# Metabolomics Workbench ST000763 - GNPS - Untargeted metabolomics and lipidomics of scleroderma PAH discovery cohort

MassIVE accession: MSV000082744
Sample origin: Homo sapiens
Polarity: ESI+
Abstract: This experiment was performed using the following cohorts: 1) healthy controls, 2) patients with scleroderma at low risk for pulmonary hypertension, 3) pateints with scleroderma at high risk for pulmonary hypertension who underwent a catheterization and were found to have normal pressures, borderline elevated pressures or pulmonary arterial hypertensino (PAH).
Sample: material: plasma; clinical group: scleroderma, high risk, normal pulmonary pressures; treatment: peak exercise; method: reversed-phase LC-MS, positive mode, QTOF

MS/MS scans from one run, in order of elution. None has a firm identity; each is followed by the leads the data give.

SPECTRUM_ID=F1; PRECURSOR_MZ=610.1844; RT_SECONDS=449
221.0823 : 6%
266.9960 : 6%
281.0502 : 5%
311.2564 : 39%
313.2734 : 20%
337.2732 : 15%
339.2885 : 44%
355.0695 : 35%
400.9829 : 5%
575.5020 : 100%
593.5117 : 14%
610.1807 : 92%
Reads as siloxane background ion.

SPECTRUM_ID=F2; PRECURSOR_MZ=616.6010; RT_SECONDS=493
100.1138 : 2%
101.1161 : 2%
236.2379 : 4% = C16H30N+
238.2560 : 1%
250.2513 : 17% = C17H32N+
262.2518 : 5% = C18H32N+
264.2629 : 3%
268.2628 : 6% = C17H34NO+
280.2594 : 1%
581.5377 : 1%
586.5894 : 2% = C40H76NO+ (CH2O lost)
598.5856 : 8%
616.6007 : 100% = precursor
A weak lead: Cer 41:2;O2, C41H79NO3, [M+H-H2O]+.

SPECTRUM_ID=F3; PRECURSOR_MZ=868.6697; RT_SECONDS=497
184.0726 : 11%
810.5950 : 36% = C44H86NNaO8P+ (C4H10 lost)
837.6893 : 2%
838.6796 : 7%
868.6740 : 100% = precursor
A weak lead: PC 40:0, C48H96NO8P, [M+Na]+.

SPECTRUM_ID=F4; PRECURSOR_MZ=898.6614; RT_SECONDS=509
184.0735 : 1%
693.6247 : 1% = C42H87NaO3P+
715.5961 : 2%
779.6025 : 2%
810.5887 : 1%
811.5786 : 1%
811.6134 : 1%
837.6703 : 1%
838.6841 : 11%
839.5931 : 12% = C49H85NaO7P+ (C3H9N lost)
840.6813 : 1%
863.6724 : 1%
881.6834 : 1%
898.6652 : 100% = precursor
C52H94NNaO7P+; most likely C52H94NO7P as [M+Na]+. No structure assigned.

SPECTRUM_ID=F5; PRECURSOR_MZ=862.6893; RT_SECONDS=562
517.4281 : 3% = C36H55NO+•
541.4253 : 3% = C35H57O4+
543.4416 : 4% = C35H59O4+
547.4758 : 2% = C38H61NO+•
549.4834 : 7% = C35H65O4+
551.5022 : 2% = C35H67O4+
563.4631 : 3% = C35H63O5+
575.5054 : 12%
577.5185 : 3% = C37H69O4+
589.4792 : 7% = C37H65O5+
623.5015 : 8% = C41H67O4+
780.5550 : 3%
845.7161 : 13%
862.6961 : 100% = precursor
Best ion formula, uncertain: C55H92NO6+. Class: Glycerolipids.

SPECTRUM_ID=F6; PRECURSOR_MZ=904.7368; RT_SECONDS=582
523.5298 : 3%
559.4726 : 8% = C36H63O4+
583.4737 : 3%
585.4854 : 4% = C38H65O4+
645.4762 : 2% = C42H63NO4+•
647.5056 : 2% = C43H67O4+
787.7748 : 2%
804.7704 : 2%
805.7830 : 14%
822.6583 : 2% = C52H88NO6+ (C6H10 lost)
886.7995 : 3%
887.7048 : 4%
897.6913 : 2%
904.7341 : 100% = precursor
Best ion formula, uncertain: C58H98NO6+. Class: Glycerolipids. A better scan would help confirm this.

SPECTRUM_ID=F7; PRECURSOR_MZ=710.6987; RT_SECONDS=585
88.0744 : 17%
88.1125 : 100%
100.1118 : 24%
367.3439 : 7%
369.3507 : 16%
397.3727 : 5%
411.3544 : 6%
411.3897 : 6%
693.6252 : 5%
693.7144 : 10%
Ranked ion formulas (unconfirmed): C45H92NO4+, score 0.17. By mass alone: 100.1118 C6H14N+, 88.1125 C5H14N+.

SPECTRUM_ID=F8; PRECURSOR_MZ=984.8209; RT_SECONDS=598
88.1129 : 18% = C5H14N+
132.1388 : 5% = C7H18NO+
885.8505 : 4%
899.7049 : 18%
902.7263 : 100%
926.7280 : 38%
Best ion formula, uncertain: C59H111NNaO8+. Another ion of the same compound would help confirm this.

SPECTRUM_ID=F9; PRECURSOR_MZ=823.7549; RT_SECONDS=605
522.4605 : 3%
523.4648 : 7%
524.4714 : 11%
525.4766 : 13%
526.4809 : 9% = C32H64NO4+
548.4738 : 8%
549.4771 : 15% = C34H63NO4+•
550.4803 : 15% = C34H64NO4+
551.4918 : 5%
552.4968 : 4% = C34H66NO4+
576.5029 : 4%
577.5073 : 11% = C36H67NO4+•
578.5137 : 12% = C36H68NO4+
823.7451 : 100% = precursor
Best ion formula, uncertain: C50H99N2O6+.

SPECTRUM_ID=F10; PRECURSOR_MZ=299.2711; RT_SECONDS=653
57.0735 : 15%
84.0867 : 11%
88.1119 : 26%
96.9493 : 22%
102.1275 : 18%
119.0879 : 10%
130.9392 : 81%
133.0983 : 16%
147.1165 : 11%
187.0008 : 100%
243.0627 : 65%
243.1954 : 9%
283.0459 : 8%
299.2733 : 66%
By mass alone: 147.1165 C11H15+, 102.1275 C6H16N+, 88.1119 C5H14N+.

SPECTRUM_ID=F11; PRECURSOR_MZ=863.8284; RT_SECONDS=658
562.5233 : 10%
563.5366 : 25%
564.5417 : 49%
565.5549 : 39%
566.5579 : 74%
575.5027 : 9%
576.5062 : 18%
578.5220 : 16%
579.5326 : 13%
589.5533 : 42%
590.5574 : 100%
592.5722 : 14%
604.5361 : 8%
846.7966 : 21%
Best ion formula, uncertain: C55H108NO5+. What was isolated is the M+1 isotope of that ion.

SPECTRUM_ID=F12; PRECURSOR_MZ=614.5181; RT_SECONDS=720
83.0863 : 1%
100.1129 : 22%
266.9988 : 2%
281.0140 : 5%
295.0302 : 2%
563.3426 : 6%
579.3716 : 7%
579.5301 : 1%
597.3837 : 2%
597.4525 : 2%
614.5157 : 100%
By mass alone: 100.1129 C6H14N+, 83.0863 C6H11+.

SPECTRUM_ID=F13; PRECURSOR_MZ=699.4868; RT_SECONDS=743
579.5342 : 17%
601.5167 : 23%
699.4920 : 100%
Ranked ion formulas (unconfirmed): C39H73O6P2+, score 0.21.

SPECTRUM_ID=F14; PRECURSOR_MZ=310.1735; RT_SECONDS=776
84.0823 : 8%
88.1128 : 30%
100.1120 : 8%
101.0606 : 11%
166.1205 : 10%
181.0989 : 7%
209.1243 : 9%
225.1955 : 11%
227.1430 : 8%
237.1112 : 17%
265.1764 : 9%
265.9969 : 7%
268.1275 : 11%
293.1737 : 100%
Losses from the precursor: C3H6 to 268.1275. By mass alone: 101.0606 C5H9O2+, 100.1120 C6H14N+, 88.1128 C5H14N+.

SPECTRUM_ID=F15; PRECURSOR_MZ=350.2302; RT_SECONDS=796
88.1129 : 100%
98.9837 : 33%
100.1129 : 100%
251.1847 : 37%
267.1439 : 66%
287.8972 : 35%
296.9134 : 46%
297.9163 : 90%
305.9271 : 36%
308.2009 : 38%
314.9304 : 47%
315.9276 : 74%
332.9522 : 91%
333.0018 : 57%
By mass alone: 100.1129 C6H14N+, 88.1129 C5H14N+.

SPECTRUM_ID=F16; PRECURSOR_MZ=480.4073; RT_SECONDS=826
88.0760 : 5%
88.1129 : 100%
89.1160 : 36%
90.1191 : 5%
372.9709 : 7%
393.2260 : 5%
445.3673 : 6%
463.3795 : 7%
By mass alone: 88.1129 C5H14N+, 88.0760 C4H10NO+.

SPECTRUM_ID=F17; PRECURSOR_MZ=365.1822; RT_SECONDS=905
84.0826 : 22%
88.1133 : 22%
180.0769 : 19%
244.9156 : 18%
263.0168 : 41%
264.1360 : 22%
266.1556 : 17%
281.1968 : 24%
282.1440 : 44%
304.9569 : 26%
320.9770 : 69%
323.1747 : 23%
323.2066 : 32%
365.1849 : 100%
Unknown.

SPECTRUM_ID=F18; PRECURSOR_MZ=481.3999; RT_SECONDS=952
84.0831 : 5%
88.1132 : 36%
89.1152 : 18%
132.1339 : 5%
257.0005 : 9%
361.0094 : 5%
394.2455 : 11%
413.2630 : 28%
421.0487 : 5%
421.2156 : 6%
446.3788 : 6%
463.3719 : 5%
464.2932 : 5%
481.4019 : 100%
No annotation.

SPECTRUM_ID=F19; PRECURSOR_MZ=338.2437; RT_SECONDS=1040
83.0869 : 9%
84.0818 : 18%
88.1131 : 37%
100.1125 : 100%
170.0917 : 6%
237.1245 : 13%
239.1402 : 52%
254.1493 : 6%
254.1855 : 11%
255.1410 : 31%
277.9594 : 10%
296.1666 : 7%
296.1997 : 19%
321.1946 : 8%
By mass alone: 170.0917 C7H12N3O2+, 100.1125 C6H14N+.

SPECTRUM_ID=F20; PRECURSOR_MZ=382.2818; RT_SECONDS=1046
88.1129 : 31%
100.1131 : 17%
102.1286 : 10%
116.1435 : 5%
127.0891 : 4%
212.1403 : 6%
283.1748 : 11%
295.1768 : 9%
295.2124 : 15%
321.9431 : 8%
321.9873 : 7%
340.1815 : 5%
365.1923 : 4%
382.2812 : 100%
By mass alone: 116.1435 C7H18N+, 102.1286 C6H16N+, 88.1129 C5H14N+.

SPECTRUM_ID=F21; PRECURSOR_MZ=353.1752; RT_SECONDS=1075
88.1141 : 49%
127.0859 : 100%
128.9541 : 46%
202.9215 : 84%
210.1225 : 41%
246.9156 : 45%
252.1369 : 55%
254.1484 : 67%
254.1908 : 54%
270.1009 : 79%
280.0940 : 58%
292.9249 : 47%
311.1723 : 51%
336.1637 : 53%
Unassigned.
